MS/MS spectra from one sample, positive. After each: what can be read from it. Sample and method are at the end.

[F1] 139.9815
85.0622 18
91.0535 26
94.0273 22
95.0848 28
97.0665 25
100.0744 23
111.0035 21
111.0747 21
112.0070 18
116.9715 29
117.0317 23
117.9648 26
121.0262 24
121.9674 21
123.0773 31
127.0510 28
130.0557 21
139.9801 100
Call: No confident match or formula. Eluted at 138 s.

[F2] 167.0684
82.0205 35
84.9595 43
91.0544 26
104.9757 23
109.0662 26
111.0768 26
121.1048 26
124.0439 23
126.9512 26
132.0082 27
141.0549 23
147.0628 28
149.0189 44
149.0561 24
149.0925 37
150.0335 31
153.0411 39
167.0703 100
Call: Losses from the precursor: HF to 147.0628. Eluted at 138 s.

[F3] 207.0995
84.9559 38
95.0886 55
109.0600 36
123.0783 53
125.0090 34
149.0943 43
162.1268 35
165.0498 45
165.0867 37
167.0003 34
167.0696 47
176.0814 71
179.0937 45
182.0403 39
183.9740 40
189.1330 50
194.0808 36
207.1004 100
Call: Tentative composition C10H16NaO3+. A better scan would help confirm this. Much of the strong signal is not assigned to this ion. Eluted at 140 s.

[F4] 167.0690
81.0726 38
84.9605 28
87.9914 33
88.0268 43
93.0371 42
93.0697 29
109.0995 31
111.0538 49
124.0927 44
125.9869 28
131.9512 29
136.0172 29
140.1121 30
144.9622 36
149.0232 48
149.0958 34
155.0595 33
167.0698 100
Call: Low-mass fragments fit 93.0697 C7H9+. Eluted at 140 s.

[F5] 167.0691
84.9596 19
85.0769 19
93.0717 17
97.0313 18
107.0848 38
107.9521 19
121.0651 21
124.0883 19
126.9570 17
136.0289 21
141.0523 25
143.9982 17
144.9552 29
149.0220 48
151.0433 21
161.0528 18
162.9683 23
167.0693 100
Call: Low-mass fragments fit 121.0651 C8H9O+, 107.0848 C8H11+, 85.0769 C4H9N2+. Eluted at 142 s.

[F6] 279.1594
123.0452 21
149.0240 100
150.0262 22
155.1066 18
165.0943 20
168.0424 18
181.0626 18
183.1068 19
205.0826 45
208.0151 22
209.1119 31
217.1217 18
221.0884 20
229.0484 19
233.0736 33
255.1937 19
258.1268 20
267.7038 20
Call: C16H23O4+; most likely C16H22O4 as [M+H]+. No structure assigned. Much of the strong signal is not assigned to this ion. Eluted at 143 s.

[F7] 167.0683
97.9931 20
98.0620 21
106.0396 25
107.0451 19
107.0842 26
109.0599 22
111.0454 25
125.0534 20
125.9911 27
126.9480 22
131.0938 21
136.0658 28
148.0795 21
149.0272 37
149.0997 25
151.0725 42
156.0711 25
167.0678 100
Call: Tentative composition C7H12NaO3+. Much of the strong signal is not assigned to this ion. Eluted at 143 s.

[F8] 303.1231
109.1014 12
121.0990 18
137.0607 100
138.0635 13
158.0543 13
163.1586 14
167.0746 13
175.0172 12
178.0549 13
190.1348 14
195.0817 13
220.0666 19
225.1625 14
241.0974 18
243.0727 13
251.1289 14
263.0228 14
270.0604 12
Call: Tentative composition C17H19O5+. Much of the strong signal is not assigned to this ion. Eluted at 144 s.

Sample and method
Listed for the study as a whole: Homo sapiens, environmental samples
Acquired on: maXis
Preparation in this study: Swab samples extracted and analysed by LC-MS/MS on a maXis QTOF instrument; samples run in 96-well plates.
Material: house wall surface
Project: Amazon skin and environmental samples
MassIVE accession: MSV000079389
